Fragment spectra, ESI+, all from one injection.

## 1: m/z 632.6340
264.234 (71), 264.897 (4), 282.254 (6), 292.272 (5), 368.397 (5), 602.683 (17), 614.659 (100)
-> The ion is C42H82NO2+. This scan alone may not settle the call. Much of the strong signal is not assigned to this ion. Retention time: 64.9 min.

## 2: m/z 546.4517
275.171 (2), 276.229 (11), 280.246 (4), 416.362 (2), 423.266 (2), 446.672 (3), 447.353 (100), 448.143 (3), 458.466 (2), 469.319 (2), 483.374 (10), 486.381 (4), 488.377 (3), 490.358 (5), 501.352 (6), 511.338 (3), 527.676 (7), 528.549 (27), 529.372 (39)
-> Best ion formula, uncertain: C34H60NO4+. Retention time: 64.9 min.

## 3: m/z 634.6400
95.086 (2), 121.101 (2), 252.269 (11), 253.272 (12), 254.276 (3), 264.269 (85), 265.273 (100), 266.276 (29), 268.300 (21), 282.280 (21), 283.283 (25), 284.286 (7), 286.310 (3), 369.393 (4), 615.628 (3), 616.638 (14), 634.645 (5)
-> Best ion formula, uncertain: C42H82NO2+. What was isolated is the M+2 isotope of that ion. Retention time: 65.0 min.

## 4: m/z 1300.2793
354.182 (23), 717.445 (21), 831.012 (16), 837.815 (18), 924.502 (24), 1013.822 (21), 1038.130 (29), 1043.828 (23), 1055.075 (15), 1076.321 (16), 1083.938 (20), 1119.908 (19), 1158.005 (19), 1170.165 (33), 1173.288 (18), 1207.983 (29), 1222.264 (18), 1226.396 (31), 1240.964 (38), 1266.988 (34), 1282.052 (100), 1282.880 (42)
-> Best ion formula, uncertain: C84H167N2O6+. Another ion of the same compound would help confirm this. Retention time: 65.0 min.

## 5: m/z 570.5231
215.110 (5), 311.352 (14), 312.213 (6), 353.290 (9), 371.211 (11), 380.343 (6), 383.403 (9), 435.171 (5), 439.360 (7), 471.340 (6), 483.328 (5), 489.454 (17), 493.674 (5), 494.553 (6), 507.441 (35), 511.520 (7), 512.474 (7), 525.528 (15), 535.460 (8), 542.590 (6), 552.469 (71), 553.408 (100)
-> Best ion formula, uncertain: C38H68NO2+. This scan alone may not settle the call. Retention time: 65.5 min.

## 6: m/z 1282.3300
265.034 (20), 282.027 (34), 299.150 (20), 343.043 (59), 355.104 (29), 356.068 (66), 357.010 (52), 357.970 (29), 371.222 (100), 372.206 (22), 373.106 (50), 374.201 (46), 429.073 (26), 430.946 (80), 445.192 (99), 447.265 (71), 522.314 (21), 523.025 (38), 633.737 (31), 671.479 (22), 1025.052 (27, C48H23Cl2N6O17+), 1249.666 (22)
-> Best ion formula, uncertain: C63H58Cl2N9O17+. Confidence 0.80. Retention time: 65.6 min.

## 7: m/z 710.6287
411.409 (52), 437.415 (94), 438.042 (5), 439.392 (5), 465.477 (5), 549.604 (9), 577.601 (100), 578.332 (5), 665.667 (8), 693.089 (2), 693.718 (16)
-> The ion is C43H84NO6+. This scan alone may not settle the call. Retention time: 65.7 min.

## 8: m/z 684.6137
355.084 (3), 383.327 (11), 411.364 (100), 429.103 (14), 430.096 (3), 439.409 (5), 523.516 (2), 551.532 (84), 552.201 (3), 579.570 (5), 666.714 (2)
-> Best ion formula, uncertain: C41H82NO6+. Retention time: 65.7 min.

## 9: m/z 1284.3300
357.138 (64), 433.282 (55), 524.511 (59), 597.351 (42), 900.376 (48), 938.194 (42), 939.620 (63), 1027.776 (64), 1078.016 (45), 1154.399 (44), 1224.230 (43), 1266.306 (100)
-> Best ion formula, uncertain: C63H58Cl2N9O17+. What was isolated is the M+2 isotope of that ion. Confidence 0.61. Retention time: 65.7 min.

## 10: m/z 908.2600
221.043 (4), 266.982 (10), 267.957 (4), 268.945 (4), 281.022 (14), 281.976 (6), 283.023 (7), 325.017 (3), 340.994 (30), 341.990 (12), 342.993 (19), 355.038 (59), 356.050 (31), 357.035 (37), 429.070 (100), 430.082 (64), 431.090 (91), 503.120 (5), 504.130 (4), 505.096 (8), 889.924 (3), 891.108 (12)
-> Likely siloxane background ion. This scan alone may not settle the call. Confidence 0.93. Retention time: 65.8 min.

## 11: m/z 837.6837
146.982 (13, C2H5NaO4P+), 614.623 (3), 632.635 (2), 654.617 (100), 655.626 (4), 778.610 (39, C44H86NNaO6P+), 837.680 (3, C47H95N2NaO6P+ precursor)
-> Likely the lipid SM 42:1;O2 (C47H95N2O6P, [M+Na]+). Confidence 0.83. Retention time: 65.8 min.

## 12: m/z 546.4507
335.170 (2), 445.921 (2), 447.335 (100, C27H45NO4+•), 483.365 (6), 486.470 (3), 488.533 (3), 501.092 (6), 511.365 (3), 527.528 (8), 528.450 (26), 529.418 (42)
-> Best ion formula, uncertain: C34H60NO4+. Confidence 0.52. Retention time: 66.2 min.

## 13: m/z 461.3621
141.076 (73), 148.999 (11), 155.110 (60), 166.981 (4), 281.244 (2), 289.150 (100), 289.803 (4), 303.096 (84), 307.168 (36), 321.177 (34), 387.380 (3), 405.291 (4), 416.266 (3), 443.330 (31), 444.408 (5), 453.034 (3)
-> The ion is C29H49O4+. This scan alone may not settle the call. Much of the strong signal is not assigned to this ion. Retention time: 66.2 min.

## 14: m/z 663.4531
439.204 (15, C26H32O4P+), 495.266 (100, C30H40O4P+), 551.329 (62, C34H48O4P+), 607.392 (16, C38H56O4P+)
-> [M+H]+ of C42H63O4P, probably Tris(2,4-di-tert-butylphenyl)phosphate, CC(C)(C)c1ccc(OP(=O)(Oc2ccc(C(C)(C)C)cc2C(C)(C)C)Oc2ccc(C(C)(C)C)cc2C(C)(C)C)c(C(C)(C)C)c1. Class: Organic phosphoric acids and derivatives. Confidence 0.80. Retention time: 66.4 min.
Candidates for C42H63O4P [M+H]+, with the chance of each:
  Tris(2,4-di-tert-butylphenyl)phosphate, CC(C)(C)c1ccc(OP(=O)(Oc2ccc(C(C)(C)C)cc2C(C)(C)C)Oc2ccc(C(C)(C)C)cc2C(C)(C)C)c(C(C)(C)C)c1, p=0.80
  tris(3,5-ditert-butylphenyl) phosphate, CC(C)(C)c1cc(OP(=O)(Oc2cc(C(C)(C)C)cc(C(C)(C)C)c2)Oc2cc(C(C)(C)C)cc(C(C)(C)C)c2)cc(C(C)(C)C)c1, p=0.04
  none of these, p=0.16

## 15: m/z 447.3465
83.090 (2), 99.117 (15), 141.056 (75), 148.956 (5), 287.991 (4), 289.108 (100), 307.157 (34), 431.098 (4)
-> Best ion formula, uncertain: C28H47O4+. This scan alone may not settle the call. Much of the strong signal is not assigned to this ion. Retention time: 66.6 min.

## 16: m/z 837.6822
146.982 (12, C2H5NaO4P+), 614.624 (3), 632.634 (2), 654.617 (100), 778.609 (39, C44H86NNaO6P+), 837.683 (3, C47H95N2NaO6P+ precursor)
-> Likely the lipid SM 42:1;O2 (C47H95N2O6P, [M+Na]+). Confidence 0.83. Retention time: 66.8 min.

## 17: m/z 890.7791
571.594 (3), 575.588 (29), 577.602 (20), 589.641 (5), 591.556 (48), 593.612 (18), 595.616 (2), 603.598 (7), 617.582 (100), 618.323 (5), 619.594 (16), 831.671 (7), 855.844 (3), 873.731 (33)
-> The ion is C55H104NO7+. This scan alone may not settle the call. Retention time: 66.8 min.

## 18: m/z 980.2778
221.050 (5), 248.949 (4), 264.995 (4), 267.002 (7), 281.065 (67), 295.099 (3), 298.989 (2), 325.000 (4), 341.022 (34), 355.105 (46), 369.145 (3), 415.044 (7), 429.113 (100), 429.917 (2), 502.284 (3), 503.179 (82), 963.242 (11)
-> Likely siloxane background ion. This scan alone may not settle the call. Confidence 0.93. Retention time: 66.9 min.

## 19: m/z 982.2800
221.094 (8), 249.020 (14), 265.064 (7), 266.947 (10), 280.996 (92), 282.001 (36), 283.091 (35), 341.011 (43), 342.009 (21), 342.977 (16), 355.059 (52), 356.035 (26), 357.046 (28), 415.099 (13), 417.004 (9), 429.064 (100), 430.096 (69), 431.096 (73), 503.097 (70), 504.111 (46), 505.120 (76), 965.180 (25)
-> Likely siloxane background ion. This scan alone may not settle the call. Confidence 0.93. Retention time: 66.9 min.

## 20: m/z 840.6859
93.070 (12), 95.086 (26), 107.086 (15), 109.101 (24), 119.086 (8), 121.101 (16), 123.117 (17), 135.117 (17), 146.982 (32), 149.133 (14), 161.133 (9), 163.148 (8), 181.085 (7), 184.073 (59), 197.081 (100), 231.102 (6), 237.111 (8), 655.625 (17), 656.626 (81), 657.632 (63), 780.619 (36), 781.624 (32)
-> Fragments with one fitting formula: 163.148 C12H19+, 161.133 C12H17+, 149.133 C11H17+, 135.117 C10H15+, 123.117 C9H15+, 121.101 C9H13+, 119.086 C9H11+, 109.101 C8H13+, 107.086 C8H11+, 95.086 C7H11+, 93.070 C7H9+. Formula: undetermined. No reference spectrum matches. Retention time: 66.9 min.

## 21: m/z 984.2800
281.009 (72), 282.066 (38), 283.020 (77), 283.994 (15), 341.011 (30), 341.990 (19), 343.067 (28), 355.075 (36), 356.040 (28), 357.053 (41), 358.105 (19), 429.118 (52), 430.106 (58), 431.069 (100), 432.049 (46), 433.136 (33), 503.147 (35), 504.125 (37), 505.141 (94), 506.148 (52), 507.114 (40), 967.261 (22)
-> Likely siloxane background ion. This scan alone may not settle the call. Confidence 0.92. Retention time: 66.9 min.

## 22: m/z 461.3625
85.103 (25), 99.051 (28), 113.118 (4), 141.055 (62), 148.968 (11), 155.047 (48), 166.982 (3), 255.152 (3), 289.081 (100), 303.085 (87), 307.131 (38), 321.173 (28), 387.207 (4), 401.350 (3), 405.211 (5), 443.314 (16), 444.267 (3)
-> The ion is C29H49O4+. This scan alone may not settle the call. Much of the strong signal is not assigned to this ion. Retention time: 67.3 min.

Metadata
Sample origin: Mus musculus
Instrument: LTQ Orbitrap Velos
Study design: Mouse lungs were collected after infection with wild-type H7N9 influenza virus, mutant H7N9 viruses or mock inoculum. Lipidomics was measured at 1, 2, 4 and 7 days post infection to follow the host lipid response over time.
Run details: time: 4 days; method: lipidomics LC-MS/MS positive mode, LTQ Orbitrap Velos; material: lung
Study: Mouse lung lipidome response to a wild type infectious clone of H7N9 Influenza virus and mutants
